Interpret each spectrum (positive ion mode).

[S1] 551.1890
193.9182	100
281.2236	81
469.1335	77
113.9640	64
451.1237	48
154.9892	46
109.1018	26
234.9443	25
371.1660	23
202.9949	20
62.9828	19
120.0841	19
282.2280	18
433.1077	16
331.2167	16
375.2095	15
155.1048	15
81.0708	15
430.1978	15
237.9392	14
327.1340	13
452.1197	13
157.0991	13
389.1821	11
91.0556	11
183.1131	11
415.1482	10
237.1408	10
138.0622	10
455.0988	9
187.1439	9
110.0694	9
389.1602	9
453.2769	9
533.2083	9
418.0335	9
Fragments with one fitting formula: 109.1018 C8H13+, 81.0708 C6H9+. Formula: undetermined. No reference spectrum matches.

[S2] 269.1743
85.0284	100	C4H5O2+
69.0700	83	C5H9+
55.0549	38	C4H7+
83.0855	32	C6H11+
67.0546	31	C5H7+
95.0854	20	C7H11+
223.1313	16	C13H19O3+ (loss of C2H6O)
57.0706	14	C4H9+
43.0547	13	C3H7+
91.0561	13
157.0803	12
81.0717	12
227.1144	10
230.0504	10
211.1453	9
232.9090	9
107.0855	9	C8H11+
205.1550	9
163.1482	9	C12H19+
77.0382	9	C6H5+
180.0934	9
111.0770	8
176.0682	8
251.0915	7
185.1306	7	C14H17+ (loss of CH8O4)
173.1347	7
195.1145	7
97.0236	7
69.0335	6	C4H5O+
153.0934	6
167.8600	6
111.1164	5	C8H15+
226.1001	5
43.0168	5	C2H3O+
241.1310	5
85.0998	4	C6H13+
Ion C15H25O4+, likely [M+H]+ of C15H24O4; structure open. (p = 0.82).
Ranked candidates for C15H24O4 [M+H]+: CC(=CC(=O)O)C(=O)OC1CC(C)CCC1C(C)C 6%; COC(=O)C=CC(=O)OC1CC(C)CCC1C(C)C 5%; none of these 89%

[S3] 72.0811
55.9345	100
44.0487	54	C2H6N+ (loss of C2H4)
57.0566	46
55.9577	39
42.0341	22	C2H4N+ (loss of C2H6)
72.0803	20	C4H10N+ precursor
56.0485	19	C3H6N+ (loss of CH4)
44.3392	9
40.1712	7
40.0673	5
Tentative composition C4H10N+. (p = 0.64).

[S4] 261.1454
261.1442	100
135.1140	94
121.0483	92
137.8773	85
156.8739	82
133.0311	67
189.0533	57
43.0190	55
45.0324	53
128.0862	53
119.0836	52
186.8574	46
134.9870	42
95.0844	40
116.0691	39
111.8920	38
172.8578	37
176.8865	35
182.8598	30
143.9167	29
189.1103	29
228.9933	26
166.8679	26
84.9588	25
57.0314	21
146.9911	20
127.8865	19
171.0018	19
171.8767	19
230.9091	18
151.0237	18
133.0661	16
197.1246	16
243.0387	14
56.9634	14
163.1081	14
Fragments with one fitting formula: 45.0324 C2H5O+, 43.0190 C2H3O+. Formula: undetermined. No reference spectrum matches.

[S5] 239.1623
95.0862	100	C7H11+
109.1004	91	C8H13+
43.0186	89	C2H3O+
211.1672	59	C13H23O2+ (loss of CO)
57.0331	51	C3H5O+
85.0643	40	C5H9O+
161.1300	38
79.0535	37	C6H7+
91.0556	34
71.0487	31	C4H7O+
93.0692	26	C7H9+
121.1014	24	C9H13+
175.1488	22	C13H19+ (loss of CH2O2 + H2O)
165.0920	22
113.0598	22	C6H9O2+
111.0440	21	C6H7O2+
197.1522	20	C12H21O2+ (loss of C2H2O)
123.0805	20	C8H11O+
239.1619	19	C14H23O3+ precursor
119.0866	19
147.1129	18
55.0164	18
133.0974	18
115.0387	18	C5H7O3+
139.0773	17
137.0943	17
107.0465	16
67.0538	16	C5H7+
131.0491	15	C9H7O+
55.0540	14	C4H7+
88.9512	14
183.0768	14
81.0698	14	C6H9+
145.0993	13
104.9918	13
125.0595	13	C7H9O2+
Tentative composition C14H23O3+. Another ion of the same compound would help confirm this. (p = 0.76).

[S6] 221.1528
175.1303	100
119.0852	60	C9H11+
43.0189	45	C2H3O+
67.0544	34	C5H7+
123.0791	34	C8H11O+ (loss of C6H10O)
93.0701	33	C7H9+
79.0543	32	C6H7+
116.9936	27
95.0864	26	C7H11+
71.0483	25	C4H7O+
69.0699	22	C5H9+
96.9726	22
81.0690	21	C6H9+
131.0132	20
105.0696	18	C8H9+
137.0978	18
57.0691	18	C4H9+
185.1305	17
203.1440	17	C14H19O+ (loss of H2O)
145.1015	17	C11H13+ (loss of C3H8O2)
147.0831	15
78.9641	14
95.0503	14
151.1101	14
165.0877	13
163.1082	13
161.1298	13
139.0061	13
65.0397	12	C5H5+
97.0620	12
55.9335	11
144.9412	10
121.0986	9
203.0376	9
130.0559	9
94.0711	9
The ion is C14H21O2+. (p = 0.99).

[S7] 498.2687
333.1432	100	C14H23NO8+•
287.1975	47
269.1879	44	C19H25O+
251.1803	23	C19H23+
148.0747	22
231.1707	18
81.0704	16	C6H9+
334.1468	14
480.2053	13
288.2042	8
270.1924	8
481.2093	7
305.2091	6	C19H29O3+
143.0832	6
113.9647	6
251.1189	5
145.0986	5
315.1300	5
141.0154	5
202.1425	4	C10H20NO3+
480.1763	4
472.2037	4
142.9351	4
109.0654	4	C7H9O+
346.1572	4
215.1412	4	C15H19O+
147.1164	4	C11H15+
169.0981	4
345.1498	4
85.0299	4
261.0190	4
480.2613	4
274.1006	3
128.0683	3
393.1614	3
209.1278	3
Tentative composition C25H40NO9+. (p = 0.73).

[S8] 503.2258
503.2233	100	C25H36NaO9+ precursor
327.1904	91	C19H28NaO3+
199.0186	13
328.1964	9
485.1384	6
123.0413	5	C5H8NaO2+
93.0699	4	C7H9+
450.2539	4
79.0554	3
281.0447	3
138.1245	3
287.1794	3
279.2029	3
163.1161	3
256.2097	2
422.1353	2
310.2057	2
218.0369	2
273.0246	2
390.1355	2
355.0977	2
99.0434	2
259.0220	2
357.1028	2
441.1488	2
177.1282	2
263.1113	2
469.0495	2
147.0681	2
74.0953	2
462.0925	2
147.1140	2
97.0644	2
443.1237	1
299.2311	1
101.0687	1
Ion C25H36NaO9+, likely [M+Na]+ of C25H36O9; structure open. This scan alone may not settle the call. (p = 0.83).
Ranked candidates for C25H36O9 [M+Na]+: 11-Oxo-androsterone glucuronide, CC12CC(=O)C3C(CCC4CC(OC5OC(C(=O)O)C(O)C(O)C5O)CCC43C)C1CCC2=O 18%; none of these 82%

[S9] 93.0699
77.0382	100	C6H5+ (loss of CH4)
51.0234	65	C4H3+ (loss of C3H6)
91.0554	19
62.9812	8
60.9866	8
64.9837	8
44.9914	6
54.0357	5
41.0393	5	C3H5+ (loss of C4H4)
65.0399	3
77.0706	1
Tentative composition C7H9+. May be an in-source fragment. (p = 0.62).

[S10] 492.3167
280.2620	100	C18H34NO+
298.2702	16
316.2821	12	C18H38NO3+
250.2506	8	C17H32N+
262.2498	7
281.2656	7
123.1163	6	C9H15+
316.1873	4
451.1370	4
410.1340	3
317.0838	3
420.2745	2
314.1805	2
113.0784	2
246.2253	2
315.1001	2
371.0875	2
474.2931	2
475.1346	2
191.1386	2
267.1021	2
281.1054	2
245.2197	1
153.0869	1
402.1060	1
474.3551	1
355.0909	1
373.0578	1
83.0866	1
399.1072	1
359.0893	1
283.1021	1
161.1350	1
165.0498	1
95.0496	1
475.0931	1
Tentative composition C24H46NO9+. (p = 0.57).

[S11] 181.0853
43.0551	100	C3H7+
135.0794	66	C9H11O+ (loss of CH2O2)
55.0541	40	C4H7+
166.0748	39
71.0488	39	C4H7O+
79.0535	38	C6H7+
43.0183	36	C2H3O+
139.0407	36
81.0694	34	C6H9+
105.0691	34	C8H9+ (loss of C2H4O3)
107.0874	34
106.9753	28
123.0802	26	C8H11O+ (loss of C2H2O2)
121.0260	25
121.0980	21
125.0204	19
95.9506	17
95.0848	17	C7H11+ (loss of C3H2O3)
163.0709	16
92.0609	16	C7H8+•
42.0339	16
135.0419	15
96.0541	14
107.0483	14	C7H7O+ (loss of C3H6O2)
165.0658	9
152.0513	9
104.9579	8
94.9418	8
67.0541	7	C5H7+
96.0223	7
113.0208	7
82.9419	6
70.0719	6
153.0532	6	C8H9O3+ (loss of C2H4)
94.0420	6
91.0535	6	C7H7+ (loss of C3H6O3)
Ion C10H13O3+, likely [M+H]+ of C10H12O3; structure open. (p = 0.78).

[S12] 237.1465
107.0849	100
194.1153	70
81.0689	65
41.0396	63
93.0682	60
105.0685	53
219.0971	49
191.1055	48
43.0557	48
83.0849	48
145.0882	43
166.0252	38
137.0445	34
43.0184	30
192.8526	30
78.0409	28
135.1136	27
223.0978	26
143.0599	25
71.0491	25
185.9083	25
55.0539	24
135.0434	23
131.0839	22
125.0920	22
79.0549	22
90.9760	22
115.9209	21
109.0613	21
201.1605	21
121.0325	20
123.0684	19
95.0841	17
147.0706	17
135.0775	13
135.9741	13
Tentative composition C14H21O3+. The call may need more than this one scan. Some main peaks are unassigned, so the spectrum may be mixed.

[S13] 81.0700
41.0392	100	C3H5+ (loss of C3H4)
77.0391	56
79.0540	56
53.0385	40	C4H5+ (loss of C2H4)
81.0696	26	C6H9+ precursor
66.0462	26
62.9624	23
55.9343	14
51.0243	6
54.0430	5
53.9081	2
41.0641	1
Tentative composition C6H9+. (p = 0.73).

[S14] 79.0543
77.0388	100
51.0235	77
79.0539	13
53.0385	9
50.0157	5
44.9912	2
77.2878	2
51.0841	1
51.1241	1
Tentative composition C6H7+.

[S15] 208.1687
81.0693	100	C6H9+
55.0547	71	C4H7+
79.0542	62	C6H7+
96.0811	55	C6H10N+
43.0549	52	C3H7+
57.0702	42	C4H9+
82.0648	42	C5H8N+
93.0697	35	C7H9+
83.0866	25	C6H11+
67.0545	25	C5H7+
138.1260	24
58.0660	22	C3H8N+
83.0715	22
124.1123	21	C8H14N+ (loss of C5H8O)
77.0381	21	C6H5+
107.0842	19	C8H11+
95.0852	17	C7H11+
84.0803	17	C5H10N+
180.1694	16
121.1015	15	C9H13+ (loss of C4H9NO)
71.0856	14	C5H11+
109.0888	14
123.0804	13	C8H11O+ (loss of C5H11N)
109.0988	11
108.0832	11
126.0199	10
42.0346	10	C2H4N+
41.0391	10	C3H5+
88.0126	9
128.0563	9
119.0703	8
110.0969	8	C7H12N+ (loss of C6H10O)
91.0523	8
120.0888	8
123.1061	7
121.9795	7
Tentative composition C13H22NO+. The call may need more than this one scan. (p = 0.80).

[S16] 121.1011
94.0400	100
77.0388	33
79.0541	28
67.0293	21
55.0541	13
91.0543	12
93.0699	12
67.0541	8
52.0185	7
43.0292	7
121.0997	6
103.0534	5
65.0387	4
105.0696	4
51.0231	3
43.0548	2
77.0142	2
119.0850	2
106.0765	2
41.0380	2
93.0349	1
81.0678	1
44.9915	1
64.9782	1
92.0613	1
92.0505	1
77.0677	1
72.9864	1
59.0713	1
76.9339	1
The ion is C9H13+.

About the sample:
Sample origin: Homo sapiens
Instrument: 6545 Q-TOF LC/MS
Dataset: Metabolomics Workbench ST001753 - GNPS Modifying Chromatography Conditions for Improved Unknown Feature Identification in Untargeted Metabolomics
